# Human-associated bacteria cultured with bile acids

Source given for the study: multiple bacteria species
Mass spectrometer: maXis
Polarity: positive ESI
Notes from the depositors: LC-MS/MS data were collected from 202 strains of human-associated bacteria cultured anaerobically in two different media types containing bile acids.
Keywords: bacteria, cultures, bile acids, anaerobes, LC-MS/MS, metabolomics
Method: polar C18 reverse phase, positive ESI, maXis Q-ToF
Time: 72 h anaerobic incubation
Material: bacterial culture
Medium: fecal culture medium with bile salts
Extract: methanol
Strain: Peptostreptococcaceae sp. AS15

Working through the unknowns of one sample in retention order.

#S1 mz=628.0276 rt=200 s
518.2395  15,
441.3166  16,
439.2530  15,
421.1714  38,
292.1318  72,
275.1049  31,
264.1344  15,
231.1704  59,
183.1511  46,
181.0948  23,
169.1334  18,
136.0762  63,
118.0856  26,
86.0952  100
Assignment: By mass alone: 136.0762 C8H10NO+, 118.0856 C5H12NO2+. Possible markers: 136.0762 (tyrosine immonium). Formula: undetermined. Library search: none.

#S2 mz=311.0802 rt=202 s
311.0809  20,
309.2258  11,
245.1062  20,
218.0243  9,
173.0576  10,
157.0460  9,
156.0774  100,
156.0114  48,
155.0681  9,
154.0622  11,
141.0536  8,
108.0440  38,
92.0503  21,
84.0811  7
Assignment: [M+H]+ of C12H14N4O4S, probably Sulfadimethoxine, COc1cc(NS(=O)(=O)c2ccc(N)cc2)nc(OC)n1. Class: Benzene and substituted derivatives.
Peak formulas, by exact mass: 84.0811: C5H10N+; 92.0503: C6H6N+ (*c1ccc(N)cc1); 108.0440: C6H6NO+; 154.0622: C6H8N3O2+ (*Nc1cc(OC)nc(OC)n1); 156.0114: C6H6NO2S+ (*S(=O)(=O)c1ccc(N)cc1); 156.0774: C6H10N3O2+ (*Nc1cc(OC)nc(OC)n1); 173.0576: C9H7N3O+•; 218.0243: C6H8N3O4S+ (*S(=O)(=O)Nc1cc(OC)nc(OC)n1); 311.0809: C12H15N4O4S+ (precursor)
Ranked candidates for C12H14N4O4S [M+H]+: 0.76 Sulfadimethoxine, COc1cc(NS(=O)(=O)c2ccc(N)cc2)nc(OC)n1; 0.09 sulphamoprine, COc1cc(OC)nc(NS(=O)(=O)c2ccc(N)cc2)n1; 0.05 Sulfadoxine, COc1ncnc(NS(=O)(=O)c2ccc(N)cc2)c1OC; 0.10 other

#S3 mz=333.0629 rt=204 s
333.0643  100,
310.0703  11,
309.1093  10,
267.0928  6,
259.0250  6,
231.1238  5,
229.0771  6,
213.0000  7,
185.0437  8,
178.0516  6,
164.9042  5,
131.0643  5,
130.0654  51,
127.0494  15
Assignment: Tentatively Sulfadimethoxine, COc1cc(NS(=O)(=O)c2ccc(N)cc2)nc(OC)n1 (C12H14N4O4S, [M+Na]+). Class: Benzene and substituted derivatives. This ion alone may not settle the call.
Peak formulas, by exact mass: 130.0654: C9H8N+; 131.0643: C5H11N2S+; 185.0437: C7H6N4NaO+; 229.0771: C11H14N2NaS+; 259.0250: C9H8N4NaO2S+ (C3H6O2 lost); 333.0643: C12H14N4NaO4S+ (precursor)

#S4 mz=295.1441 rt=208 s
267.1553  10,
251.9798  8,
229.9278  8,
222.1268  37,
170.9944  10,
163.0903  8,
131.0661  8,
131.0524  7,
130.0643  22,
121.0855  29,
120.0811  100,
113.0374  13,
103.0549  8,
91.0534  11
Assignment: Ion C18H19N2O2+, likely [M+H]+ of C18H18N2O2; structure open.
Peak formulas, by exact mass: 91.0534: C7H7+; 103.0549: C8H7+; 120.0811: C8H10N+; 222.1268: C16H16N+ (C2H3NO2 lost)

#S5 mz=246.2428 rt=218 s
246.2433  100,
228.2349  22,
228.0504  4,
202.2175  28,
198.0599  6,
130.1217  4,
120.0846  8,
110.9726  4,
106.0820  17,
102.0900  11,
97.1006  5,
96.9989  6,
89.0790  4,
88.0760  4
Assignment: The ion is C14H32NO2+.

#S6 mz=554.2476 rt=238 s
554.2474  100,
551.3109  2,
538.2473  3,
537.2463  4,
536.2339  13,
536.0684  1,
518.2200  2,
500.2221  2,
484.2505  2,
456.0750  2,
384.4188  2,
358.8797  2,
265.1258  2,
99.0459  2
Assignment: Tentative formulas, best first: C30H34F2N3O5+, score 0.17. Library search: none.

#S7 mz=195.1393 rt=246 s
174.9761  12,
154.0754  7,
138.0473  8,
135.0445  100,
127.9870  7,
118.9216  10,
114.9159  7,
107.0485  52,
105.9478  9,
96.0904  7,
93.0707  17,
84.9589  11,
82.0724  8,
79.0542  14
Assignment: The ion is C12H19O2+. This scan alone may not settle the call. Much of the strong signal is not assigned to this ion.

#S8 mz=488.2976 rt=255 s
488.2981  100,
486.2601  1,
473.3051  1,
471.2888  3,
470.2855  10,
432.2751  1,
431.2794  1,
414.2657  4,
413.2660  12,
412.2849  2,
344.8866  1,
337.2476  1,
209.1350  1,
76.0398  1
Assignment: [M+Na]+ of C26H43NO6; probably glycocholic acid, CC(CCC(=O)NCC(=O)O)C1CCC2C3C(O)CC4CC(O)CCC4(C)C3CC(O)C12C or a near isomer. Class: Steroids and steroid derivatives.
Peak formulas, by exact mass: 76.0398: C2H6NO2+; 413.2660: C24H38NaO4+ (C2H5NO2 lost); 414.2657: C25H36NO4+ (CH7NaO2 lost); 488.2981: C26H43NNaO6+ (precursor)
Ranked candidates for C26H43NO6 [M+Na]+: 0.37 glycocholic acid, CC(CCC(=O)NCC(=O)O)C1CCC2C3C(O)CC4CC(O)CCC4(C)C3CC(O)C12C; 0.11 CC(CCC(=O)NCC(=O)O)C1CCC2C3CC(O)C4CC(O)CCC4(C)C3CC(O)C12C; 0.05 CC(CCC(=O)NCC(=O)O)C1CCC2C3(O)CCC4CC(O)CCC4(C)C3CC(O)C12C; 0.47 other

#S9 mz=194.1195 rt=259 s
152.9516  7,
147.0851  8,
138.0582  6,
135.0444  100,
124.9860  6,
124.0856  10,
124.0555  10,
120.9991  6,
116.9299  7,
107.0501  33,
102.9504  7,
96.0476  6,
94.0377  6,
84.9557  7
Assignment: By mass alone: 107.0501 C7H7O+. Formula: undetermined. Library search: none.

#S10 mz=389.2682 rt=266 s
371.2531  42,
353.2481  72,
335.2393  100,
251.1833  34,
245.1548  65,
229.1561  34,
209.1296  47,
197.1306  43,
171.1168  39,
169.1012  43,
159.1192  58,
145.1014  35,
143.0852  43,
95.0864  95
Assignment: [M+H-H2O]+ of C24H38O5, probably 7-Ketodeoxycholic acid, CC(CCC(=O)O)C1CCC2C3C(=O)CC4CC(O)CCC4(C)C3CC(O)C12C.

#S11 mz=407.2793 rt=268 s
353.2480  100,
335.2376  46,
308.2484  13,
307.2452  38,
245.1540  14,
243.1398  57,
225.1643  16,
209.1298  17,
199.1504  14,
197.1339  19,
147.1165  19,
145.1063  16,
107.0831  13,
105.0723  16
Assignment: The ion is C24H39O5+. This scan alone may not settle the call.

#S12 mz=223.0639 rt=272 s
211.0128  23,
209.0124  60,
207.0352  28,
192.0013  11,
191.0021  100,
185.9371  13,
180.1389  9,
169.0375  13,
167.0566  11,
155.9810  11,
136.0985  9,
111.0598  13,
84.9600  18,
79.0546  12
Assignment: Best ion formula, uncertain: C9H19S3+. This scan alone may not settle the call. Much of the strong signal is not assigned to this ion.

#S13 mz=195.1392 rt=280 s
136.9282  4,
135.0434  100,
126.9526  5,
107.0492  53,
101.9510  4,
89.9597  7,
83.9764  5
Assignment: Best ion formula, uncertain: C12H19O2+. This scan alone may not settle the call. Much of the strong signal is not assigned to this ion.

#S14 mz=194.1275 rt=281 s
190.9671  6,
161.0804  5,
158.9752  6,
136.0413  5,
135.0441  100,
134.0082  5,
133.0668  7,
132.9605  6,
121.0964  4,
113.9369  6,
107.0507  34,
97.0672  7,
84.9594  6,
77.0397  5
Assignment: Best ion formula, uncertain: C10H16N3O+. This spectrum alone may not be enough to confirm it.

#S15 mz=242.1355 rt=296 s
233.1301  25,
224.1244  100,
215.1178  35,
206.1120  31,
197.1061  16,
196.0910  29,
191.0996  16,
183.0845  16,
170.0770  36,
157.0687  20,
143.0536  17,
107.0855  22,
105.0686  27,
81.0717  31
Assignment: Mass differences fit H2O to 224.1244. Formula: undetermined. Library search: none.

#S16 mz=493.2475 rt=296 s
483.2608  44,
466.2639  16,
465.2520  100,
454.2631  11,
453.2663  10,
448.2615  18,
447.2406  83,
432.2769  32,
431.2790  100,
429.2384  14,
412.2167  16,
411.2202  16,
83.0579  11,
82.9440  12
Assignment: Best ion formula, uncertain: C27H33N4O5+. This scan alone may not settle the call. Much of the strong signal is not assigned to this ion.

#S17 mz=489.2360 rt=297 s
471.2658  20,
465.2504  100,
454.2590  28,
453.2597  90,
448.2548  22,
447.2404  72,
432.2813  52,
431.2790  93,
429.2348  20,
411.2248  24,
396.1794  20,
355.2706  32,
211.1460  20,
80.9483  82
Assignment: Mass differences fit HCl to 453.2597. Formula: undetermined. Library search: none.

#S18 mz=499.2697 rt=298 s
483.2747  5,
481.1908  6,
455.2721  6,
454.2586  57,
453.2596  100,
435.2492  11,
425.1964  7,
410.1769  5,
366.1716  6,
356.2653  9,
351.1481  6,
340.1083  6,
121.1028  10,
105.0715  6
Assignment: Best ion formula, uncertain: C29H39O7+. This scan alone may not settle the call.

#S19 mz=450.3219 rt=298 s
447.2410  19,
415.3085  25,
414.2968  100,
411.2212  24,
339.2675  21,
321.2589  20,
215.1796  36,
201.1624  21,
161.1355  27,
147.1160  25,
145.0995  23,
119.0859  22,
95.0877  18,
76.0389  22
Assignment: The ion is C26H44NO5+.

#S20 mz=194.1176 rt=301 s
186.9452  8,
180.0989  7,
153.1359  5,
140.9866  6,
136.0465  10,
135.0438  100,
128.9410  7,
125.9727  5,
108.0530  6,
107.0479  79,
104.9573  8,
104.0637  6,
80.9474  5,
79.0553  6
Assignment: Best ion formula, uncertain: C11H16NO2+. This scan alone may not settle the call.
Peak formulas, by exact mass: 79.0553: C6H7+; 135.0438: C8H7O2+ (C3H9N lost)

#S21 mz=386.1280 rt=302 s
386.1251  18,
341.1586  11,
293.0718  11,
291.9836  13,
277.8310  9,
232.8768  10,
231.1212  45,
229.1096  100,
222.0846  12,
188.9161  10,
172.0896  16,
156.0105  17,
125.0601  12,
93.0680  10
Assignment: Ion C18H20N5O3S+, likely [M+H]+ of C18H19N5O3S; structure open. This scan alone may not settle the call.
Peak formulas, by exact mass: 125.0601: C7H9O2+; 156.0105: C4H4N4OS+•; 172.0896: C7H14N3S+; 229.1096: C12H13N4O+; 231.1212: C15H19S+; 293.0718: C12H13N4O3S+ (C6H7N lost); 386.1251: C18H20N5O3S+ (precursor)
Ranked candidates for C18H19N5O3S [M+H]+: 0.12 COc1ccc(C)c(Nc2nccnc2NS(=O)(=O)c2cccc(N)c2)c1; 0.88 other

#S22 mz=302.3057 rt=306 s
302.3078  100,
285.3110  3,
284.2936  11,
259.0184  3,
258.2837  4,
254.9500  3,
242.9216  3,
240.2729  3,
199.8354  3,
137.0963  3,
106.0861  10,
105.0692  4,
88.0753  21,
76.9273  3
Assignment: The ion is C18H40NO2+.
Peak formulas, by exact mass: 88.0753: C4H10NO+; 106.0861: C4H12NO2+; 284.2936: C18H38NO+ (H2O lost); 302.3078: C18H40NO2+ (precursor)
Ranked candidates: 0.23 stearic acid, CCCCCCCCCCCCCCCCCC(=O)O as [M+NH4]+; 0.06 2,2'-(Tetradecylimino)diethanol, CCCCCCCCCCCCCCN(CCO)CCO as [M+H]+; 0.71 other

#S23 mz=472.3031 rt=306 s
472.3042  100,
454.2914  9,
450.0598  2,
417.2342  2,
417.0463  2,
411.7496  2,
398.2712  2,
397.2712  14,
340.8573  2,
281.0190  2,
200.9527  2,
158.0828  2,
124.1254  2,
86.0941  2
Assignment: [M+Na]+ of C26H43NO5; probably glycodeoxycholic acid, CC(CCC(=O)NCC(=O)O)C1CCC2C3CCC4CC(O)CCC4(C)C3CC(O)C12C or a near isomer. Class: Steroids and steroid derivatives.
Peak formulas, by exact mass: 397.2712: C24H38NaO3+ (C2H5NO2 lost); 398.2712: C25H36NO3+ (CH7NaO2 lost); 454.2914: C26H41NNaO4+ (H2O lost); 472.3042: C26H43NNaO5+ (precursor)
Ranked candidates for C26H43NO5 [M+Na]+: 0.38 glycodeoxycholic acid, CC(CCC(=O)NCC(=O)O)C1CCC2C3CCC4CC(O)CCC4(C)C3CC(O)C12C; 0.09 Glycohyodeoxycholic acid, CC(CCC(=O)NCC(=O)O)C1CCC2C3CC(O)C4CC(O)CCC4(C)C3CCC12C; 0.04 Glycoursodeoxycholic acid, CC(CCC(=O)NCC(=O)O)C1CCC2C3C(O)CC4CC(O)CCC4(C)C3CCC12C; 0.49 other

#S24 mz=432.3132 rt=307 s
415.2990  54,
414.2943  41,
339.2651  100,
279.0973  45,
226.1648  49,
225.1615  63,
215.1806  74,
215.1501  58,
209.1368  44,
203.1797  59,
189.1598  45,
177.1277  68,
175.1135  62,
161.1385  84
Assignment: Best ion formula, uncertain: C26H42NO4+. This scan alone may not settle the call.

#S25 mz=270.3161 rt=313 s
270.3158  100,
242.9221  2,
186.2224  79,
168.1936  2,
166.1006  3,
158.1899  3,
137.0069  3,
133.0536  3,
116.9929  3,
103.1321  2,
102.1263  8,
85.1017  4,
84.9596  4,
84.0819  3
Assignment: The ion is C18H40N+. Class: Organonitrogen compounds. This scan alone may not settle the call.
Peak formulas, by exact mass: 85.1017: C6H13+; 186.2224: C12H28N+ (C6H12 lost); 270.3158: C18H40N+ (precursor)

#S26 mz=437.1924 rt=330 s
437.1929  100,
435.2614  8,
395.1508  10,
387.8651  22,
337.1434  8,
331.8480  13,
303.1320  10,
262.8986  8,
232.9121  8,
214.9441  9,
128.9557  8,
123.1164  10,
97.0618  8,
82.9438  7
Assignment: Best ion formula, uncertain: C24H30NaO6+. This scan alone may not settle the call.

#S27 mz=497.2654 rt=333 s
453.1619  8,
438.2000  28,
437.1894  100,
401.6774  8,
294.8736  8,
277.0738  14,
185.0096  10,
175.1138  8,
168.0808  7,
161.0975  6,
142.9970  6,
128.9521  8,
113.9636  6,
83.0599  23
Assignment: Best ion formula, uncertain: C28H37N2O6+. Much of the strong signal is not assigned to this ion.

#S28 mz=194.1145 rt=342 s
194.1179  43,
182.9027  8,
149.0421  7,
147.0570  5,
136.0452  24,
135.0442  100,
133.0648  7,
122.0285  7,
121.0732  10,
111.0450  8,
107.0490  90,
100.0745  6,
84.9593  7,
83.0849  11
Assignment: By mass alone: 83.0849 C6H11+. Formula: undetermined. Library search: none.

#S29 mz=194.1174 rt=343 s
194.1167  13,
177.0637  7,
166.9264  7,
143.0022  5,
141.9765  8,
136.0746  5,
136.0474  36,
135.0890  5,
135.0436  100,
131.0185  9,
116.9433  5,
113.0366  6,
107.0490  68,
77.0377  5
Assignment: Best ion formula, uncertain: C11H16NO2+. This scan alone may not settle the call.
Peak formulas, by exact mass: 77.0377: C6H5+; 107.0490: C7H7O+ (C4H9NO lost); 135.0436: C8H7O2+ (C3H9N lost); 194.1167: C11H16NO2+ (precursor)
